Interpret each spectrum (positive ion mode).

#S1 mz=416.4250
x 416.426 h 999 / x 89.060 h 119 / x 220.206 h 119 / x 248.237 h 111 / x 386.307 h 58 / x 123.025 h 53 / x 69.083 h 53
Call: Best ion formula, uncertain: C29H54N+. RT = 628 s

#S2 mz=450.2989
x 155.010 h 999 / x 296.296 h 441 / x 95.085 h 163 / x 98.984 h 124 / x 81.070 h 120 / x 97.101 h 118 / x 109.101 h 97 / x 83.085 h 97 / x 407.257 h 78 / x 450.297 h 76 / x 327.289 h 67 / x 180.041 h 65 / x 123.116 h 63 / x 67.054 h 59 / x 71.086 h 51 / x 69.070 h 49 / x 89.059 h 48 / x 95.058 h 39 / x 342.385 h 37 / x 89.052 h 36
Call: Best ion formula, uncertain: C22H45NO6P+. Likely class: Glycerophospholipids. Estimated probability 0.65. RT = 629 s.
Fragment ions: 67.054 C5H7+; 69.070 C5H9+; 71.086 C5H11+; 81.070 C6H9+; 83.085 C6H11+; 95.085 C7H11+; 97.101 C7H13+; 98.984 H4O4P+; 109.101 C8H13+; 123.116 C9H15+; 155.010 C3H8O5P+; 180.041 C5H11NO4P+; 327.289 C20H39O3+; 450.297 C22H45NO6P+ precursor

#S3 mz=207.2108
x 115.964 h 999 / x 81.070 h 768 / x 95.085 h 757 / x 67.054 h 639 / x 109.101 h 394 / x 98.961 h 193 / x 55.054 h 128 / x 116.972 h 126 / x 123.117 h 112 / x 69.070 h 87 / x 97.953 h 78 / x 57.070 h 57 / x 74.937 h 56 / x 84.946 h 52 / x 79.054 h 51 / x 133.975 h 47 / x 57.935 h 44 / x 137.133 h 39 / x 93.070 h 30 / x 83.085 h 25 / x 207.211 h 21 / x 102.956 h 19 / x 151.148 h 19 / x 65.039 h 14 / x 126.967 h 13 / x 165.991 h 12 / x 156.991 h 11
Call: Composition C15H27+; not identified further. Estimated probability 0.94. RT = 599 s.
Fragment ions: 55.054 C4H7+; 57.070 C4H9+; 67.054 C5H7+; 69.070 C5H9+; 79.054 C6H7+; 81.070 C6H9+; 95.085 C7H11+; 109.101 C8H13+; 123.117 C9H15+; 207.211 C15H27+ precursor

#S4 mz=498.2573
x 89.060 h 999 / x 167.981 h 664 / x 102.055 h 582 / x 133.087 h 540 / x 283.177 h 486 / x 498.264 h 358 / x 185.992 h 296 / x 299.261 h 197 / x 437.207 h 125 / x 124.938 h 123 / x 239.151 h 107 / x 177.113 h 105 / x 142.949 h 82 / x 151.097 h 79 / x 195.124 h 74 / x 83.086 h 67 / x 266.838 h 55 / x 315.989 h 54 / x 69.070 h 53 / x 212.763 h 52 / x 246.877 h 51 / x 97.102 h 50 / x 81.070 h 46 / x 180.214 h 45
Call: Low-mass fragments fit 102.055 C4H8NO2+, 97.102 C7H13+, 89.060 C4H9O2+, 83.086 C6H11+, 69.070 C5H9+. RT = 601 s

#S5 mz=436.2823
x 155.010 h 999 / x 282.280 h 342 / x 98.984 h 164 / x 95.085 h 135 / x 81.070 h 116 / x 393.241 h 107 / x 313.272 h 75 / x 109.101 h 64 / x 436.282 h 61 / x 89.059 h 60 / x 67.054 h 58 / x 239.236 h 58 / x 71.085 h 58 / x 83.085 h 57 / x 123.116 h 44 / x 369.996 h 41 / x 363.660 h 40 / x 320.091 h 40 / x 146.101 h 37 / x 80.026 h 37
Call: Likely the lipid LPE 16:0 (C21H44NO7P, [M+H-H2O]+). Estimated probability 0.72. RT = 615 s.
Fragment ions: 67.054 C5H7+; 71.085 C5H11+; 81.070 C6H9+; 83.085 C6H11+; 95.085 C7H11+; 98.984 H4O4P+; 109.101 C8H13+; 123.116 C9H15+; 155.010 C3H8O5P+; 313.272 C19H37O3+; 393.241 C19H38O6P+; 436.282 C21H43NO6P+ precursor

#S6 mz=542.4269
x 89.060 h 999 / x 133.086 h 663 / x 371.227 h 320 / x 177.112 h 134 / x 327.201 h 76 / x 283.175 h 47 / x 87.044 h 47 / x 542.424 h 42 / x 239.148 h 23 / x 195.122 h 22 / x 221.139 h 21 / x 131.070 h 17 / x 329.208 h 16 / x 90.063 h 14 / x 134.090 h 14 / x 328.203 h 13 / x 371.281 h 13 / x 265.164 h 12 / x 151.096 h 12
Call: Ion C27H60NO9+, likely [M+NH4]+ of C27H56O9; structure open. Estimated probability 0.81. RT = 630 s.
Ranked candidates for C27H56O9 [M+NH4]+: CCCCCCCCCCCOCCOCCOCCOCCOCCOCCOCCOCCO: 0.13; not listed: 0.87
Fragment ions: 87.044 C4H7O2+; 89.060 C4H9O2+; 133.086 C6H13O3+; 177.112 C8H17O4+; 283.175 C12H27O7+; 327.201 C14H31O8+; 371.227 C16H35O9+; 542.424 C27H60NO9+ precursor

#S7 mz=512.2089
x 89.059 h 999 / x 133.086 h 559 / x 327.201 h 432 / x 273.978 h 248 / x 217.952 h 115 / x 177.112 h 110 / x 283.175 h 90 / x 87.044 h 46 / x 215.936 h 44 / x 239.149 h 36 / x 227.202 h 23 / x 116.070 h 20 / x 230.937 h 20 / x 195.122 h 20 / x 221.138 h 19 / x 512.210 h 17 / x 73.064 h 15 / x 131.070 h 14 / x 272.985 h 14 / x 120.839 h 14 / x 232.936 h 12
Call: Low-mass fragments fit 133.086 C6H13O3+, 89.059 C4H9O2+. Tentative formulas, best first: C19H34N3O13+, score 0.49. RT = 616 s

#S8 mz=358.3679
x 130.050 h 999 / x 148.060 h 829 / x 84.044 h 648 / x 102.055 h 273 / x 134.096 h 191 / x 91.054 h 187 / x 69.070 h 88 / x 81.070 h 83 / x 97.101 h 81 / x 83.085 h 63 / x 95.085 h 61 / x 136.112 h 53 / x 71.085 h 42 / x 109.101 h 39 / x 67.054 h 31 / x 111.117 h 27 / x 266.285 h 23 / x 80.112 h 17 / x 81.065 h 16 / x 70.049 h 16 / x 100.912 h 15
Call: Composition C22H48NO2+; not identified further. This scan alone may not settle the call. Much of the strong signal is not assigned to this ion. RT = 599 s

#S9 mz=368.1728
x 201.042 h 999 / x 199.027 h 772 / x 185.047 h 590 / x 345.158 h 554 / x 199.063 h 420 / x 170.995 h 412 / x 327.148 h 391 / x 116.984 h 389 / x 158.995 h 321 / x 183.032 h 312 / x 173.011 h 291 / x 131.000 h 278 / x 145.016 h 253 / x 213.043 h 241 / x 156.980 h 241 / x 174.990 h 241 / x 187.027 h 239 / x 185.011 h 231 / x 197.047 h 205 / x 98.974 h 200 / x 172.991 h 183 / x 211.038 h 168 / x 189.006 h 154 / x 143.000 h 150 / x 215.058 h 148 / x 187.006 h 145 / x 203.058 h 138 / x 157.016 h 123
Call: Likely metal adduct ion. Estimated probability 0.68. RT = 600 s

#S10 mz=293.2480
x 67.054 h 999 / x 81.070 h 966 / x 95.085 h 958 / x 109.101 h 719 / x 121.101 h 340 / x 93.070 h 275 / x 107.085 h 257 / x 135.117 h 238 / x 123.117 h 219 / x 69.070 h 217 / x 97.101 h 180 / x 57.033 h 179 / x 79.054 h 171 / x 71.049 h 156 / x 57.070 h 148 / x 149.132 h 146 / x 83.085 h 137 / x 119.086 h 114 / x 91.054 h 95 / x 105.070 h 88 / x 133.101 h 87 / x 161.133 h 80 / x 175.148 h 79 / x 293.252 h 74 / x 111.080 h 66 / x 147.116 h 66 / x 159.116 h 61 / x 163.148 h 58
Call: Tentatively the lipid FA 18:3 methyl ester (C19H32O2, [M+H]+). Estimated probability 0.82. RT = 630 s.
Fragment ions: 57.033 C3H5O+; 57.070 C4H9+; 67.054 C5H7+; 69.070 C5H9+; 71.049 C4H7O+; 79.054 C6H7+; 81.070 C6H9+; 83.085 C6H11+; 91.054 C7H7+; 93.070 C7H9+; 95.085 C7H11+; 97.101 C7H13+; 105.070 C8H9+; 107.085 C8H11+; 109.101 C8H13+; 111.080 C7H11O+; 119.086 C9H11+; 121.101 C9H13+; 123.117 C9H15+; 133.101 C10H13+; 135.117 C10H15+; 147.116 C11H15+; 149.132 C11H17+; 159.116 C12H15+; 161.133 C12H17+; 163.148 C12H19+; 175.148 C13H19+

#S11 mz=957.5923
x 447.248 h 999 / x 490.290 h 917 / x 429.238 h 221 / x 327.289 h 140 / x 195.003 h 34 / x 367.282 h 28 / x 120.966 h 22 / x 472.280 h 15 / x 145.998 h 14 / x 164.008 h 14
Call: Ion C44H92N2NaO14P2+, likely [2M+Na]+ of C22H46NO7P; structure open. This ion alone may not settle the call. Estimated probability 0.74. RT = 631 s.
Fragment ions: 490.290 C22H46NNaO7P+

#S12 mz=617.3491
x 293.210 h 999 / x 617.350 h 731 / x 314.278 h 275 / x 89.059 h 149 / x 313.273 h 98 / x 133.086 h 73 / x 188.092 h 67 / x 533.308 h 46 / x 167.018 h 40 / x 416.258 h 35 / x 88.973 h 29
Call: Best ion formula, uncertain: C27H55NO12P+. What was isolated is the M+1 isotope of that ion. Estimated probability 0.70. RT = 599 s

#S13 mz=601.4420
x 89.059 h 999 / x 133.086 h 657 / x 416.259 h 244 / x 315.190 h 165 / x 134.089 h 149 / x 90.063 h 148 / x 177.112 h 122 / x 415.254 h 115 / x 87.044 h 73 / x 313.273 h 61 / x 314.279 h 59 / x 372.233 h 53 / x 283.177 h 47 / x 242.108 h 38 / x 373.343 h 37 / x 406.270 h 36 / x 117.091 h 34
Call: Low-mass fragments fit 133.086 C6H13O3+, 89.059 C4H9O2+, 87.044 C4H7O2+. RT = 602 s

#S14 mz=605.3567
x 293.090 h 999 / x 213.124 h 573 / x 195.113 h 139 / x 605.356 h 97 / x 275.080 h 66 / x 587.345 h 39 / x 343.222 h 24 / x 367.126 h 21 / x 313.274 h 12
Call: Tentative formulas, best first: C29H54N2O9P+, score 0.09. RT = 633 s

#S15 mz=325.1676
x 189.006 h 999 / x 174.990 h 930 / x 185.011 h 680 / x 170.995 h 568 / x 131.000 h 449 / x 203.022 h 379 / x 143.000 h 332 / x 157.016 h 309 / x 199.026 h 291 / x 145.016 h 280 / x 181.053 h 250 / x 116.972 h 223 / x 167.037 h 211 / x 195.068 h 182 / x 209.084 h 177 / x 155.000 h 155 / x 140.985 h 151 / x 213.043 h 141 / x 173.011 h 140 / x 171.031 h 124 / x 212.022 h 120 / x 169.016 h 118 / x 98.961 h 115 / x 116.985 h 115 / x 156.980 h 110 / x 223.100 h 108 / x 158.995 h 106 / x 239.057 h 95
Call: Reads as calcium adduct ion (CaC11H31N3O3S+). Estimated probability 0.53. RT = 601 s

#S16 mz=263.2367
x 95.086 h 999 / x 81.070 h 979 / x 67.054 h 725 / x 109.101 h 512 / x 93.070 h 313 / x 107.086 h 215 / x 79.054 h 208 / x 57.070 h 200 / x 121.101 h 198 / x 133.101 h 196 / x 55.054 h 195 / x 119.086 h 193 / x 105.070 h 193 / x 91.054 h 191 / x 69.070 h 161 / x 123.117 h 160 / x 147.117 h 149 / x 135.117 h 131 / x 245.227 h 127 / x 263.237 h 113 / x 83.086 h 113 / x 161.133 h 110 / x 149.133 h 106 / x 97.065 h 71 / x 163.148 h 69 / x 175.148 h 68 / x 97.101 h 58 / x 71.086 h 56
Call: Composition C18H31O+; not identified further. Likely class: Fatty Acyls. Estimated probability 1.00. RT = 604 s.
Fragment ions: 55.054 C4H7+; 57.070 C4H9+; 67.054 C5H7+; 69.070 C5H9+; 71.086 C5H11+; 79.054 C6H7+; 81.070 C6H9+; 83.086 C6H11+; 91.054 C7H7+; 93.070 C7H9+; 95.086 C7H11+; 97.065 C6H9O+; 97.101 C7H13+; 105.070 C8H9+; 107.086 C8H11+; 109.101 C8H13+; 119.086 C9H11+; 121.101 C9H13+; 123.117 C9H15+; 133.101 C10H13+; 135.117 C10H15+; 147.117 C11H15+; 149.133 C11H17+; 161.133 C12H17+; 163.148 C12H19+; 175.148 C13H19+; 245.227 C18H29+; 263.237 C18H31O+ precursor

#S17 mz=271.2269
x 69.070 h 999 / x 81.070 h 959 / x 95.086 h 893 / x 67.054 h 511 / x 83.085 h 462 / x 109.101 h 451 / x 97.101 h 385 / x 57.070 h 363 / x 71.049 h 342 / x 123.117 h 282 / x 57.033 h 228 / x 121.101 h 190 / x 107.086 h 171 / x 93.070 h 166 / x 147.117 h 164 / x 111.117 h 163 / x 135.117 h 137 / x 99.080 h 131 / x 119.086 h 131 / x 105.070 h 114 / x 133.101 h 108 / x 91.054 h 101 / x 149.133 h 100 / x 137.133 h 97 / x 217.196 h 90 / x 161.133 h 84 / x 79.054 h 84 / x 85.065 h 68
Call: Composition C16H31O3+; not identified further. Likely class: Fatty Acyls. Estimated probability 1.00. RT = 599 s.
Fragment ions: 57.033 C3H5O+; 57.070 C4H9+; 67.054 C5H7+; 69.070 C5H9+; 71.049 C4H7O+; 79.054 C6H7+; 81.070 C6H9+; 83.085 C6H11+; 85.065 C5H9O+; 91.054 C7H7+; 93.070 C7H9+; 95.086 C7H11+; 97.101 C7H13+; 99.080 C6H11O+; 105.070 C8H9+; 107.086 C8H11+; 109.101 C8H13+; 111.117 C8H15+; 119.086 C9H11+; 121.101 C9H13+; 123.117 C9H15+; 133.101 C10H13+; 135.117 C10H15+; 137.133 C10H17+; 147.117 C11H15+; 149.133 C11H17+

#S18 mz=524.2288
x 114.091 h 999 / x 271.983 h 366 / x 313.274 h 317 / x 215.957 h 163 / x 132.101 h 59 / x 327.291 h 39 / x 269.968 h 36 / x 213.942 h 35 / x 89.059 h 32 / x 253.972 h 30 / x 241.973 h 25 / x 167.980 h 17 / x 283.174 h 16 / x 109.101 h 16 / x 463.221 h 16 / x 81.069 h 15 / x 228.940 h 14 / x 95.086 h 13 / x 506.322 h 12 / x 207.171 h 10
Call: Low-mass fragments fit 132.101 C6H14NO2+, 114.091 C6H12NO+. Tentative formulas, best first: C24H39NNaO8S+, score 0.10. RT = 622 s

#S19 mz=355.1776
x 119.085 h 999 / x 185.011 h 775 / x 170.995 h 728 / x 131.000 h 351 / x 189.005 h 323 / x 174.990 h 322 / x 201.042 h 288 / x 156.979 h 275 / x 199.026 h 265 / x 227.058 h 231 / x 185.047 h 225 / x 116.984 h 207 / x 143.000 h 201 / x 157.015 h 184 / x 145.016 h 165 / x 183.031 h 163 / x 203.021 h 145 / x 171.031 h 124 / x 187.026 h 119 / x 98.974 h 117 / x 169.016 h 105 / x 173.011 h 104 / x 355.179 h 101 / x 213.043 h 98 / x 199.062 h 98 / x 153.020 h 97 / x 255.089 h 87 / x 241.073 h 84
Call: Low-mass fragments fit 119.085 C9H11+. Tentative formulas, best first: C17H28N2O4P+, score 0.21. RT = 606 s

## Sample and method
Source: Amycolatopsis japonicum
Instrument: Orbitrap ID-X
Preparation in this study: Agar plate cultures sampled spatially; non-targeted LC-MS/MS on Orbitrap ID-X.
Genotype: EDDS gene deletion mutant
Setting: agar plate
Project: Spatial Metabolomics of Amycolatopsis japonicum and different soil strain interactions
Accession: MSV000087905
